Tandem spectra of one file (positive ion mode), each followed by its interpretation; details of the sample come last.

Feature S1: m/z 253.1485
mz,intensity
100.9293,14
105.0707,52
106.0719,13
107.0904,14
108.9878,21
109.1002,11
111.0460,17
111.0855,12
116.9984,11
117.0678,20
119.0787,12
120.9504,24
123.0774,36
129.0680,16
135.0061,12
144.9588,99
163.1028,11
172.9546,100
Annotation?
Neutral losses: C6H10O4 to 107.0904. It comes off at 27.1 min.

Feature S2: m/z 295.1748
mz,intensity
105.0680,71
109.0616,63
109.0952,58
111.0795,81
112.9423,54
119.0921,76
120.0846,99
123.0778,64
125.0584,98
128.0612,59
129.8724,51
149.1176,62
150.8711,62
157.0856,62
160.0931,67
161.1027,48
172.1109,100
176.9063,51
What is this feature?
Neutral losses: C6H10O4 to 149.1176. Fragments with one fitting formula: 149.1176 C7H17O3+. It comes off at 27.2 min.

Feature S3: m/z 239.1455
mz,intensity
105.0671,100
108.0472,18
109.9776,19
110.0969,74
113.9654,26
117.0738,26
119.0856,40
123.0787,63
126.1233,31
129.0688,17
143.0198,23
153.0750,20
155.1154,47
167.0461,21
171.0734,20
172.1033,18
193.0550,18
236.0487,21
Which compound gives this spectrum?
Fragments with one fitting formula: 119.0856 C9H11+. It comes off at 27.3 min.

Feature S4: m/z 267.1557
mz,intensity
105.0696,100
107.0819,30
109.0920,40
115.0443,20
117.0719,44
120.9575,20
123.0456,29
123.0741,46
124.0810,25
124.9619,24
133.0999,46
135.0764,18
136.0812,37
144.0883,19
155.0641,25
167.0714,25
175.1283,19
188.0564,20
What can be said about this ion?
Fragments with one fitting formula: 107.0819 C3H11N2O2+. It comes off at 27.4 min.

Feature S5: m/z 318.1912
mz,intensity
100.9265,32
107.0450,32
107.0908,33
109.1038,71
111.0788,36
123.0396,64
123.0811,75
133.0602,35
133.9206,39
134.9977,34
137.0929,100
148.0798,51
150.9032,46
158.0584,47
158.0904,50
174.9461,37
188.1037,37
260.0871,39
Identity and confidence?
Unknown. It comes off at 27.5 min.

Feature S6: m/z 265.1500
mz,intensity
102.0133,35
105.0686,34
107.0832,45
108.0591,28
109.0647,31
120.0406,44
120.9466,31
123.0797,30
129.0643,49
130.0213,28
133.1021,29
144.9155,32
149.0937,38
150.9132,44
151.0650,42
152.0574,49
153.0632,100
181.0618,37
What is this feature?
No confident match or formula. It comes off at 27.7 min.

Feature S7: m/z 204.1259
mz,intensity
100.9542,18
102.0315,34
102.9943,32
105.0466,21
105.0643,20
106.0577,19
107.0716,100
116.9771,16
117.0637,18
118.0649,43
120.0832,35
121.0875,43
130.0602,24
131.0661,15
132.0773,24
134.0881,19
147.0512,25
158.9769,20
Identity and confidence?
Unknown. It comes off at 27.7 min.

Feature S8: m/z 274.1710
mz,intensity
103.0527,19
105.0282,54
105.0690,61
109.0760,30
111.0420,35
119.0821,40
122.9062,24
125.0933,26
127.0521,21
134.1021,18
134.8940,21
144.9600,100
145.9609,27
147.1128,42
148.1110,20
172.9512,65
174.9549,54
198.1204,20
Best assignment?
Fragments with one fitting formula: 109.0760 C6H9N2+. It comes off at 27.7 min.

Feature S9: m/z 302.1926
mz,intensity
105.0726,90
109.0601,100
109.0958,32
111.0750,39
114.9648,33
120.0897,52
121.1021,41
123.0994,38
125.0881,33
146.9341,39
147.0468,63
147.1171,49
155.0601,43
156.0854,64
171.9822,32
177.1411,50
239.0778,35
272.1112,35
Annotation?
Fragments with one fitting formula: 147.1171 C11H15+. It comes off at 28.1 min.

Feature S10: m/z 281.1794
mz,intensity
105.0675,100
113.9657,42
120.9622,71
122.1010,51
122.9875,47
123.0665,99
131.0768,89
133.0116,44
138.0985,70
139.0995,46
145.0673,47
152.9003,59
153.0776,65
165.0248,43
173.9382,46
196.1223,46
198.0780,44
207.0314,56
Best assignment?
Unassigned. It comes off at 28.2 min.

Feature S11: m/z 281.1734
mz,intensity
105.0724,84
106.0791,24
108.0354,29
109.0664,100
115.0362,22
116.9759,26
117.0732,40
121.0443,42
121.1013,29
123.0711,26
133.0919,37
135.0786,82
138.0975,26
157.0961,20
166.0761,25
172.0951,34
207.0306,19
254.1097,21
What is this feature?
Fragments with one fitting formula: 121.1013 C9H13+. It comes off at 28.3 min.

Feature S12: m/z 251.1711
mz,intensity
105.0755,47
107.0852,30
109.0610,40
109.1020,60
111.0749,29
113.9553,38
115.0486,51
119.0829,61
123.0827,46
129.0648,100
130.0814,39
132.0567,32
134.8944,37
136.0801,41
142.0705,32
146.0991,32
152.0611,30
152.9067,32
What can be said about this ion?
Not annotated. It comes off at 28.3 min.

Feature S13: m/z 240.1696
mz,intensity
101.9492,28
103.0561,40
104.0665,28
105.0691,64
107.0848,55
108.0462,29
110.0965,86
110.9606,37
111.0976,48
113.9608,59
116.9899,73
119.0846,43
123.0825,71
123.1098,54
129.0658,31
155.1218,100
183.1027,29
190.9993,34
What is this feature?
Fragments with one fitting formula: 129.0658 C5H9N2O2+, 110.0965 C7H12N+. It comes off at 28.4 min.

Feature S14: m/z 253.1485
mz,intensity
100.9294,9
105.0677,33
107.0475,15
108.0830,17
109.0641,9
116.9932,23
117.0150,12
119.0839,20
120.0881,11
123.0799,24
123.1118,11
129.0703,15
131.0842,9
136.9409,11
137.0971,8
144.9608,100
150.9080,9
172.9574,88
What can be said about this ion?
Not annotated. It comes off at 28.5 min.

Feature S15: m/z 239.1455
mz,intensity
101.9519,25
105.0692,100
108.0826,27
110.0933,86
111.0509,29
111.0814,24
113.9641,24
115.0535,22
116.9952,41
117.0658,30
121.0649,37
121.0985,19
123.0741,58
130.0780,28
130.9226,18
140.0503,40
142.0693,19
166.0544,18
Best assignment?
Fragments with one fitting formula: 121.0649 C8H9O+. It comes off at 28.6 min.

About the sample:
Listed for the study as a whole: rat, mouse
Instrument: 6530 QTOF/MS
Preparation in this study: Plasma samples from orally dosed animals analysed by LC-MS/MS on an Agilent 6530 QTOF.
Sample: material: plasma; time: 4 h
Dataset: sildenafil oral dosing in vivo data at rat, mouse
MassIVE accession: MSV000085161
